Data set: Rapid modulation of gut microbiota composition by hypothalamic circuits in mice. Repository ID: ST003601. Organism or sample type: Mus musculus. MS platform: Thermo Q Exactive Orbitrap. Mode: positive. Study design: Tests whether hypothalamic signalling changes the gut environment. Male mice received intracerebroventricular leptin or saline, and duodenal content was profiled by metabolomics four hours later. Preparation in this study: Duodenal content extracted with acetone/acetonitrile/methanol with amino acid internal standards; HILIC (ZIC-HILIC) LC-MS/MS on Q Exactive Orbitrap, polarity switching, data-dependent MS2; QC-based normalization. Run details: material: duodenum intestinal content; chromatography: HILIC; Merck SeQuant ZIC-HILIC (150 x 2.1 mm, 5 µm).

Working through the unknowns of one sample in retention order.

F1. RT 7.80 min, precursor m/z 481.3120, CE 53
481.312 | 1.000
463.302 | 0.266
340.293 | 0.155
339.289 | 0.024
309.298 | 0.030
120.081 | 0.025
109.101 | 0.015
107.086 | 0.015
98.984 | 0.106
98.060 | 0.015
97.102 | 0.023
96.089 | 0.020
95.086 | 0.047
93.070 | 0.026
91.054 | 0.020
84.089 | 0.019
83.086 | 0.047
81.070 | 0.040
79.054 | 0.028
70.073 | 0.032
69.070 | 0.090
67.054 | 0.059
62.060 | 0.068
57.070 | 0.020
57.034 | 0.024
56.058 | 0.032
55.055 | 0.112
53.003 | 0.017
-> Composition C23H47NO7P+; not identified further. Class: Glycerophospholipids. The selected precursor is its M+1 isotope peak.

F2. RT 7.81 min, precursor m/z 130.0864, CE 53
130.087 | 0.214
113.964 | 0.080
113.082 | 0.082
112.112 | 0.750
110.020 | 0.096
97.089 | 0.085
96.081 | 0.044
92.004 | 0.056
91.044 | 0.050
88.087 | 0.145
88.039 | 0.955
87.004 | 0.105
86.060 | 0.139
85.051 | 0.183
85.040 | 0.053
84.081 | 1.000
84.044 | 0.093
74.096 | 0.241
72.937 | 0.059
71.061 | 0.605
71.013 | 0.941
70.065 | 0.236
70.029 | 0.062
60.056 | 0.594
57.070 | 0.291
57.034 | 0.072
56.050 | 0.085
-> Ion C6H12NO2+, likely [M+H]+ of C6H11NO2; structure open. The spectrum may be mixed.
Peaks:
130.087 = C6H12NO2+ precursor
88.039 = C3H6NO2+
86.060 = C4H8NO+
84.081 = C5H10N+
84.044 = C4H6NO+
74.096 = C4H12N+
71.013 = C3H3O2+
70.065 = C4H8N+
70.029 = C3H4NO+
57.070 = C4H9+
57.034 = C3H5O+
56.050 = C3H6N+
Candidates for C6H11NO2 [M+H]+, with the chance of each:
2-imino-4-methylpentanoic acid, CC(C)CC(=N)C(=O)O, p=0.04
3-oxo-N-propan-2-ylpropanamide, CC(C)NC(=O)CC=O, p=0.04
3-(propylamino)prop-2-enoic acid, CCCNC=CC(=O)O, p=0.04
none of these, p=0.88

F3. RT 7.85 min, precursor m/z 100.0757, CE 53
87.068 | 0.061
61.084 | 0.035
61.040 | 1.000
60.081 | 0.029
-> Best ion formula, uncertain: C5H10NO+. This scan alone may not settle the call. Some main peaks are unassigned, so the spectrum may be mixed.

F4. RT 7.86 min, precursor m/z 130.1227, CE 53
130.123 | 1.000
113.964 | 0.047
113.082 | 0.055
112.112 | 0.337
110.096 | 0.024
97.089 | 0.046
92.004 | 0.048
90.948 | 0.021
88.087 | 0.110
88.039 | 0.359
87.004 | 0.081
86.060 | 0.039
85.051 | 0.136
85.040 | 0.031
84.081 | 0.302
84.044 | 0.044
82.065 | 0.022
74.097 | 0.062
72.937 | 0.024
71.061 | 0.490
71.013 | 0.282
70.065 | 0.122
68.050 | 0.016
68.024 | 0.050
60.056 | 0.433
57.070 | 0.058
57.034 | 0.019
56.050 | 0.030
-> Ion C7H16NO+, likely [M+H]+ of C7H15NO; structure open. The spectrum may be mixed.

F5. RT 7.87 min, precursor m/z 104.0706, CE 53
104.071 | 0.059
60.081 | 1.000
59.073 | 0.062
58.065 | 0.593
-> Ion C4H10NO2+, likely [M+H]+ of C4H9NO2; structure open.
Peaks:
104.071 = C4H10NO2+ precursor
60.081 = C3H10N+
58.065 = C3H8N+

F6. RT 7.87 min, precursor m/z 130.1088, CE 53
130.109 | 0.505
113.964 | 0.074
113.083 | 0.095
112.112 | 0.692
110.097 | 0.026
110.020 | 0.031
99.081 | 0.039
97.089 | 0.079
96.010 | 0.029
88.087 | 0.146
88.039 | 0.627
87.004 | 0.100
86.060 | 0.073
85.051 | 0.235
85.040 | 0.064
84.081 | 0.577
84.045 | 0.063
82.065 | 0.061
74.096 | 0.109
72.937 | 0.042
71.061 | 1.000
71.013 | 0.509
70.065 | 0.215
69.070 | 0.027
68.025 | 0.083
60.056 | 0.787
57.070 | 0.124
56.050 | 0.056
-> Ion C4H12N5+, likely [M+H]+ of C4H11N5; structure open. The spectrum may be mixed.

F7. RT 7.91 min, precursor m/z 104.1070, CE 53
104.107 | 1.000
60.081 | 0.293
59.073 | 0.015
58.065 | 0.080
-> [M]+ of C5H14NO; best candidate, uncertain: Choline, C[N+](C)(C)CCO. Class: Organonitrogen compounds.
Peaks:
104.107 = C5H14NO+ precursor
60.081 = C3H10N+
58.065 = C3H8N+
Candidates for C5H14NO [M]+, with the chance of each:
Choline, C[N+](C)(C)CCO, p=0.66
none of these, p=0.34

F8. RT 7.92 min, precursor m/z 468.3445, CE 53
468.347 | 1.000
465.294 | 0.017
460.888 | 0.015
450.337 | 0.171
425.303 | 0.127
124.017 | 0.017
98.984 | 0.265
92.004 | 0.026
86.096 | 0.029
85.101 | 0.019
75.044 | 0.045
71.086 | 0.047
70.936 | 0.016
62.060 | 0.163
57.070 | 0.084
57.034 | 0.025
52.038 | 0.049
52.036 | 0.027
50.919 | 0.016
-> Tentatively the lipid LPE O-18:0 (C23H50NO6P, [M+H]+).
Peaks:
468.347 = C23H51NO6P+ precursor
425.303 = C21H46O6P+
98.984 = H4O4P+
86.096 = C5H12N+
85.101 = C6H13+
75.044 = C3H7O2+
71.086 = C5H11+
62.060 = C2H8NO+
57.070 = C4H9+
57.034 = C3H5O+

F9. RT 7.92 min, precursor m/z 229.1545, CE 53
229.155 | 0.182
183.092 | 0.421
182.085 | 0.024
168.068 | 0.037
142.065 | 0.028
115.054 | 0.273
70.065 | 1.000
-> Composition C11H21N2O3+; not identified further. Class: Carboxylic acids and derivatives. This scan alone may not settle the call.
Peaks:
229.155 = C11H21N2O3+ precursor
115.054 = C9H7+
70.065 = C4H8N+

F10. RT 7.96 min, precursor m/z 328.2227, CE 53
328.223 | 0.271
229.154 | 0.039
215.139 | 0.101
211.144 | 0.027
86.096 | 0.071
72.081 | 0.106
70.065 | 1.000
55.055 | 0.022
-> [M+H]+ of C16H29N3O4; a weak lead is CCC(C)C(NC(=O)C1CCCN1C(=O)C(N)C(C)C)C(=O)O or something close to it.
Peaks:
328.223 = C16H30N3O4+ precursor
215.139 = C10H19N2O3+
86.096 = C5H12N+
72.081 = C4H10N+
70.065 = C4H8N+
Candidates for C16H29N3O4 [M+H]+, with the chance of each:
Ile-Pro-Val, CCC(C)C(N)C(=O)N1CCCC1C(=O)NC(C(=O)O)C(C)C, p=0.28
Leu-Pro-Val, CC(C)CC(N)C(=O)N1CCCC1C(=O)NC(C(=O)O)C(C)C, p=0.10
CCC(C)C(NC(=O)C1CCCN1C(=O)C(N)C(C)C)C(=O)O, p=0.03
none of these, p=0.59

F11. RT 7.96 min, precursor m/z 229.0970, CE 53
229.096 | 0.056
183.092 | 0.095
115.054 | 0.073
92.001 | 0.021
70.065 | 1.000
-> Ion C13H13N2O2+, likely [M+H]+ of C13H12N2O2; structure open. The spectrum may be mixed.
Peaks:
229.096 = C13H13N2O2+ precursor
183.092 = C12H11N2+
115.054 = C9H7+
70.065 = C4H8N+
Candidates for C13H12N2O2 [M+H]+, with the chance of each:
CC1=NC(C(=O)O)Cc2c1[nH]c1ccccc21, p=0.31
none of these, p=0.69

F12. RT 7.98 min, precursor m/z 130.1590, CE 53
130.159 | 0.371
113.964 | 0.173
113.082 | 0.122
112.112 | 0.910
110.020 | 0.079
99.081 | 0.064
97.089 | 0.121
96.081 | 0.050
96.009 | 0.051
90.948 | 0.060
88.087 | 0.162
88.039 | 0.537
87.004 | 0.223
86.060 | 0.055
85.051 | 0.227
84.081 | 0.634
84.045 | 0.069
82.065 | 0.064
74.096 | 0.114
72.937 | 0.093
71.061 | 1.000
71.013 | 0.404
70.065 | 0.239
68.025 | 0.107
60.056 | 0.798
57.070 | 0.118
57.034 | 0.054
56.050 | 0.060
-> Composition C8H20N+; not identified further. Some main peaks are unassigned, so the spectrum may be mixed. The spectrum may be mixed.

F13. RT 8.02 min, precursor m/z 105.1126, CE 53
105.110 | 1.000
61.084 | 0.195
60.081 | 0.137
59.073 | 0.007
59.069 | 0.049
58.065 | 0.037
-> Small ions: 60.081 C3H10N+, 58.065 C3H8N+.

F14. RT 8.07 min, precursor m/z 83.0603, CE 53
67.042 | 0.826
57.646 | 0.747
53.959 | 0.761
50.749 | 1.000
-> Composition C4H7N2+; not identified further. This scan alone may not settle the call. Some main peaks are unassigned, so the spectrum may be mixed.

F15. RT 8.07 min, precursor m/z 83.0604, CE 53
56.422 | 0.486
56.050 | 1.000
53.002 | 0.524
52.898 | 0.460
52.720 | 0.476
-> Ion C4H7N2+, likely [M+H]+ of C4H6N2; structure open. Some main peaks are unassigned, so the spectrum may be mixed.

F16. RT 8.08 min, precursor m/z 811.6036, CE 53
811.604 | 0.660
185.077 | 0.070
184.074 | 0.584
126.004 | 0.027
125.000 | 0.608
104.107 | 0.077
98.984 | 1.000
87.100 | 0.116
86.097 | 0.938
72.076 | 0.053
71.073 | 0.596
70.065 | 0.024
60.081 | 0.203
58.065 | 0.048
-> Probably PC 38:4, C46H84NO8P, as [M+H]+. The selected precursor is its M+1 isotope peak.

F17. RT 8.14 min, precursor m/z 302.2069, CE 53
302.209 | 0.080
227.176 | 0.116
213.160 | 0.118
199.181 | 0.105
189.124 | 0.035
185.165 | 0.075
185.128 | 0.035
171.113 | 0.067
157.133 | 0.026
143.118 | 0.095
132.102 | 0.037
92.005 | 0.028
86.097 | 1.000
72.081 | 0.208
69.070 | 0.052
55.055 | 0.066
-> [M+H]+ of C14H27N3O4; a weak lead is Ile-Val-Ala, CCC(C)C(N)C(=O)NC(C(=O)NC(C)C(=O)O)C(C)C or something close to it.
Peaks:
302.209 = C14H28N3O4+ precursor
227.176 = C12H23N2O2+
213.160 = C11H21N2O2+
199.181 = C11H23N2O+
185.165 = C10H21N2O+
171.113 = C8H15N2O2+
143.118 = C7H15N2O+
86.097 = C5H12N+
72.081 = C4H10N+
69.070 = C5H9+
55.055 = C4H7+
Candidates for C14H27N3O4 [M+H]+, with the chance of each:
Ile-Val-Ala, CCC(C)C(N)C(=O)NC(C(=O)NC(C)C(=O)O)C(C)C, p=0.24
Val-Ile-Ala, CCC(C)C(NC(=O)C(N)C(C)C)C(=O)NC(C)C(=O)O, p=0.04
Leu-Val-Ala, CC(C)CC(N)C(=O)NC(C(=O)NC(C)C(=O)O)C(C)C, p=0.03
none of these, p=0.69

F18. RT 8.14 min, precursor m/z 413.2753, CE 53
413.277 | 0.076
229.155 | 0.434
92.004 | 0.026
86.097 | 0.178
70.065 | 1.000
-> Ion C20H37N4O5+, likely [M+H]+ of C20H36N4O5; structure open. Class: Polypeptides. This scan alone may not settle the call.
Peaks:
413.277 = C20H37N4O5+ precursor
229.155 = C11H21N2O3+
86.097 = C5H12N+
70.065 = C4H8N+

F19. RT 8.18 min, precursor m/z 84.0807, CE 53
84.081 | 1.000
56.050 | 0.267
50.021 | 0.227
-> Composition C5H10N+; not identified further. This scan alone may not settle the call. The spectrum may be mixed.
Peaks:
84.081 = C5H10N+ precursor
56.050 = C3H6N+
Candidates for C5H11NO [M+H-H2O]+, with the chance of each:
Isovaleramide, CC(C)CC(N)=O, p=0.18
N-Butylformamide, CCCCNC=O, p=0.04
none of these, p=0.78
